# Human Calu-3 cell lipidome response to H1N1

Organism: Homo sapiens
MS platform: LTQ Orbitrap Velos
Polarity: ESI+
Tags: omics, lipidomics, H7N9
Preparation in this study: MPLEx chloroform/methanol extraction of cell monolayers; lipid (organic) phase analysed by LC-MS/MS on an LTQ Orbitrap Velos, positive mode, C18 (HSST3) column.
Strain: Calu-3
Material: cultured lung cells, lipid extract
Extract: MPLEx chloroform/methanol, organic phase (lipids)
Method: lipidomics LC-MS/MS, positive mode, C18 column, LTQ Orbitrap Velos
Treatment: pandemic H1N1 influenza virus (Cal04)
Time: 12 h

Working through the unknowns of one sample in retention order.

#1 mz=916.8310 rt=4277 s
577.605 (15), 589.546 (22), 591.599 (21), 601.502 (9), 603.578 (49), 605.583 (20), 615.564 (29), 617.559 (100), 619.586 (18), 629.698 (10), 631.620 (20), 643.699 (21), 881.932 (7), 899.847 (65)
Ion formula probably C58H110NO6+.

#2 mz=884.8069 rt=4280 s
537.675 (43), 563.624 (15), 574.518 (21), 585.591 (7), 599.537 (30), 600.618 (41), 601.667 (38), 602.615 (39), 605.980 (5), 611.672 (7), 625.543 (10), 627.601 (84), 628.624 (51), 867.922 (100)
Ion formula probably C57H106NO5+. This scan alone may not settle the call.

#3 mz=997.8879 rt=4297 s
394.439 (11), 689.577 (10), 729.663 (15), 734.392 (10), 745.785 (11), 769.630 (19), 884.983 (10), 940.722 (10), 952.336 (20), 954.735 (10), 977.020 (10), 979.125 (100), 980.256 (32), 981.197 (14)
Ion formula probably C63H117N2O6+. Another ion of the same compound would help confirm this.

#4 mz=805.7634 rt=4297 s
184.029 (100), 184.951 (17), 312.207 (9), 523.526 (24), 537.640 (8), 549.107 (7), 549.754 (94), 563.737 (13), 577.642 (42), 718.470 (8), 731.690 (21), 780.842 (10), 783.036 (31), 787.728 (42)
Ion formula probably C52H101O5+. Another ion of the same compound would help confirm this.

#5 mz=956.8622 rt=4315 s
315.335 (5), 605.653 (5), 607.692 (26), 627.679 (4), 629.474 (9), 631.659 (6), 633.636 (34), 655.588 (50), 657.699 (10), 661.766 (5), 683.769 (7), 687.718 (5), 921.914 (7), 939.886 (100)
Ion formula probably C61H114NO6+.

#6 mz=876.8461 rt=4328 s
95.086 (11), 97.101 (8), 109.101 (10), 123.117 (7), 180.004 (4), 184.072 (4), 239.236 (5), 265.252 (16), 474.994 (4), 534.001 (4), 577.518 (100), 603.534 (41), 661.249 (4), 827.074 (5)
Fragments with one fitting formula: 123.117 C9H15+, 109.101 C8H13+, 97.101 C7H13+, 95.086 C7H11+.

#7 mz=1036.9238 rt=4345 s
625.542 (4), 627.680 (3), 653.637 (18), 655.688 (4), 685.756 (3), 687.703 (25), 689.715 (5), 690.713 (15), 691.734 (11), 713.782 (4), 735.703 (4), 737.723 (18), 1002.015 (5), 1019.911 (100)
Composition C67H122NO6+; not identified further. This scan alone may not settle the call.

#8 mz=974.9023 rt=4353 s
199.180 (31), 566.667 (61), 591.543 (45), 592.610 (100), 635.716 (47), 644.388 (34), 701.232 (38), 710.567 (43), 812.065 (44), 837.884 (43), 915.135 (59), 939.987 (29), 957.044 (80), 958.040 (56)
Ion formula probably C62H118NO6+. What was isolated is the M+2 isotope of that ion.

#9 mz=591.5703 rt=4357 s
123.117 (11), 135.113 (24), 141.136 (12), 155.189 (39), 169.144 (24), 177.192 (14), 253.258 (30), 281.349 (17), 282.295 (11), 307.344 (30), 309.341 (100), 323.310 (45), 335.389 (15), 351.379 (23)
Fragments with one fitting formula: 169.144 C8H17N4+, 135.113 C5H15N2O2+, 123.117 C9H15+.

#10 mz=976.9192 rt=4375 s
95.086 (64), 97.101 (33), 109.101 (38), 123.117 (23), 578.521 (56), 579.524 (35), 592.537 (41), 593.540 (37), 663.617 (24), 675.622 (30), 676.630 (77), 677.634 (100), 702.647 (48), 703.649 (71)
Ion formula probably C62H120NO6+. What was isolated is the M+2 isotope of that ion.

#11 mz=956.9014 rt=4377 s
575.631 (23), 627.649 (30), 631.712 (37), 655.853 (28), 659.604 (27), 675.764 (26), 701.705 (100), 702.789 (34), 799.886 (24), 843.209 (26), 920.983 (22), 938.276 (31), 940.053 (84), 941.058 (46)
Ion formula probably C62H118NO5+. Another ion of the same compound would help confirm this.

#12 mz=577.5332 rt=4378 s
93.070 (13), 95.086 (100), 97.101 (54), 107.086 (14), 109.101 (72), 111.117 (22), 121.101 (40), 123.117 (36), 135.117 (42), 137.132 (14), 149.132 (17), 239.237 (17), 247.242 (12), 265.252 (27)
Candidate ion formulas, none certain: C41H69O+ (score 0.80, explains 100%). If right, neutral C41H68O, [M+H]+. If C41H69O+: fragment formulas: 265.252 C18H33O+, 247.242 C18H31+, 239.237 C16H31O+, 149.132 C11H17+, 137.132 C10H17+, 135.117 C10H15+, 123.117 C9H15+, 121.101 C9H13+, 111.117 C8H15+, 109.101 C8H13+, 107.086 C8H11+, 97.101 C7H13+, 95.086 C7H11+, 93.070 C7H9+.

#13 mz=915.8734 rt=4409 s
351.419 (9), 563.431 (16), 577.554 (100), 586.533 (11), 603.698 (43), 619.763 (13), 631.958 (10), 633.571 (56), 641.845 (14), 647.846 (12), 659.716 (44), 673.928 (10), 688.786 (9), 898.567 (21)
Ion formula probably C60H115O5+.

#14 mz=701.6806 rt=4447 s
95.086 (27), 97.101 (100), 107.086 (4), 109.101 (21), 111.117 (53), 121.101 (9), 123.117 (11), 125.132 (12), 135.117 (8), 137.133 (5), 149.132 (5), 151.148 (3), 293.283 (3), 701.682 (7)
Candidate ion formulas, none certain: C47H89O3+ (score 0.86, explains 98%). If right, neutral C47H88O3, [M+H]+. If C47H89O3+: peaks explained: 149.132 C11H17+, 137.133 C10H17+, 135.117 C10H15+, 125.132 C9H17+, 123.117 C9H15+, 121.101 C9H13+, 111.117 C8H15+, 109.101 C8H13+, 97.101 C7H13+, 95.086 C7H11+.

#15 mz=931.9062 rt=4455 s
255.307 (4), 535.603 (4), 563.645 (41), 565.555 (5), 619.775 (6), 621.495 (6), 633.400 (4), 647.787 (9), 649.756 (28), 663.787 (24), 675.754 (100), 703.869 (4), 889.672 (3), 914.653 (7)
Ion formula probably C61H119O5+. Another ion of the same compound would help confirm this.

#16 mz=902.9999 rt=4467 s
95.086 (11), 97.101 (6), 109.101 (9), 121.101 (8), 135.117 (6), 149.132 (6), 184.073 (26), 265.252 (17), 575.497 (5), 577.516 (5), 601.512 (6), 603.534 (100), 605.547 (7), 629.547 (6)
Fragments with one fitting formula: 149.132 C11H17+, 135.117 C10H15+, 121.101 C9H13+, 109.101 C8H13+, 97.101 C7H13+, 95.086 C7H11+.

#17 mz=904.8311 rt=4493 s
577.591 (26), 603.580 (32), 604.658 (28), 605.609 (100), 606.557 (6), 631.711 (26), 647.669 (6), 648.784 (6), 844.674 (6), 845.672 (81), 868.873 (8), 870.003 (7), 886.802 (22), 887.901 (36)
Ion formula probably C57H110NO6+.

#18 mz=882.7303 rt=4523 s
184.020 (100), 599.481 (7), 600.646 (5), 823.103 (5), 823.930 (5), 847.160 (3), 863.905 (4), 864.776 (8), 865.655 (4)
Ion formula probably C52H101NO7P+.

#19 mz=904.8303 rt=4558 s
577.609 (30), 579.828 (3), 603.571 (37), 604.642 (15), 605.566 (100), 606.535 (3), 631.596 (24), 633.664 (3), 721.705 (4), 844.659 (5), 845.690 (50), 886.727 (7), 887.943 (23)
Ion formula probably C57H110NO6+.

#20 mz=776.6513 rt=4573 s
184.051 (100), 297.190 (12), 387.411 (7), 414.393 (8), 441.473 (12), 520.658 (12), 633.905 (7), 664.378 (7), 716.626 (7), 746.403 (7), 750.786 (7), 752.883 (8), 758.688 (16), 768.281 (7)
A weak lead: PC O-36:0, C44H90NO7P, [M+H]+.
Fragment ions: 414.393 C25H52NO3+

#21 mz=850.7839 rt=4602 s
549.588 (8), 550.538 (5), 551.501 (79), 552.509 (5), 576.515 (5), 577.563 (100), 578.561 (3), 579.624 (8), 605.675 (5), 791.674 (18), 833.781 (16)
Ion formula probably C53H104NO6+.

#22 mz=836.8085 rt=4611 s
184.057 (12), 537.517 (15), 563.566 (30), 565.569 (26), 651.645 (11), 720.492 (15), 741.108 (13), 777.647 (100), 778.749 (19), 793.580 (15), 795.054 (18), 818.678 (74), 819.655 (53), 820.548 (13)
Ion formula probably C53H106NO5+.

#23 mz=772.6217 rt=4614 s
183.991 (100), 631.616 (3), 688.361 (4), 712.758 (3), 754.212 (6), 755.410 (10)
Ion formula probably C44H87NO7P+.

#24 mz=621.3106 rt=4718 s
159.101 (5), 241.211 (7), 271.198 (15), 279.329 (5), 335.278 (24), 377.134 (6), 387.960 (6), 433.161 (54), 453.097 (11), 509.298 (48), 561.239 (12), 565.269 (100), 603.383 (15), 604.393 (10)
Composition C33H51O7P2+; not identified further. This scan alone may not settle the call.

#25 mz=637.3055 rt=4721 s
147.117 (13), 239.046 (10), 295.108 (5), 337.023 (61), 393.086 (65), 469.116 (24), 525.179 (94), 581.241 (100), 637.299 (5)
Ion formula probably C33H51O8P2+.
Chance of each structure for C33H50O8P2 [M+H]+: CC(C)(C)c1ccc(OP2(=O)OCC3(CO2)COP(=O)(Oc2ccc(C(C)(C)C)cc2C(C)(C)C)OC3)c(C(C)(C)C)c1: 0.28; not listed: 0.72
Fragment ions: 637.299 precursor; 581.241 C29H43O8P2+ loss of C4H8; 525.179 C25H35O8P2+; 469.116 C21H27O8P2+; 393.086 C15H23O8P2+; 337.023 C11H15O8P2+; 239.046 C11H12O4P+; 147.117 C11H15+

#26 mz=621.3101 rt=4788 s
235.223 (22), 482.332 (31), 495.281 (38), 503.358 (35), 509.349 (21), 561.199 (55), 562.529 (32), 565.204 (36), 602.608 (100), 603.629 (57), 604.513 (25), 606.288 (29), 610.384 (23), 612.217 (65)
Composition C33H51O7P2+; not identified further. This scan alone may not settle the call.

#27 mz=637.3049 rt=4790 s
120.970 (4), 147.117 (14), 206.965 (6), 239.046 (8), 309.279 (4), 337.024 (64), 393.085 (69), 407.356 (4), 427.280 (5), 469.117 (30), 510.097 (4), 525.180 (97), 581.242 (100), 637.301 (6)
C33H51O8P2+; most likely C33H50O8P2 as [M+H]+. No structure assigned.
Chance of each structure for C33H50O8P2 [M+H]+: CC(C)(C)c1ccc(OP2(=O)OCC3(CO2)COP(=O)(Oc2ccc(C(C)(C)C)cc2C(C)(C)C)OC3)c(C(C)(C)C)c1: 0.38; not listed: 0.62
Fragment ions: 637.301 precursor; 581.242 C29H43O8P2+ loss of C4H8; 525.180 C25H35O8P2+; 469.117 C21H27O8P2+; 393.085 C15H23O8P2+; 337.024 C11H15O8P2+; 147.117 C11H15+

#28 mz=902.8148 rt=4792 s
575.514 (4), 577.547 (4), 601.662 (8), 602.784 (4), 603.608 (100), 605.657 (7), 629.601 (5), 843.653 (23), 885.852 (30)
C57H108NO6+; most likely C57H104O6 as [M+NH4]+. No structure assigned. This scan alone may not settle the call.
Fragment ions: 605.657 C42H85O+; 603.608 C41H79O2+; 601.662 C43H85+

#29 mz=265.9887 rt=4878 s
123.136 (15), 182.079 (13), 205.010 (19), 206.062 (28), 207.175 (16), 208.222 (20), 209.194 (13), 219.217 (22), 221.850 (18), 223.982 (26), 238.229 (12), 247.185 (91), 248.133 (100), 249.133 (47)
Likely inorganic or metal-containing ion. This scan alone may not settle the call.
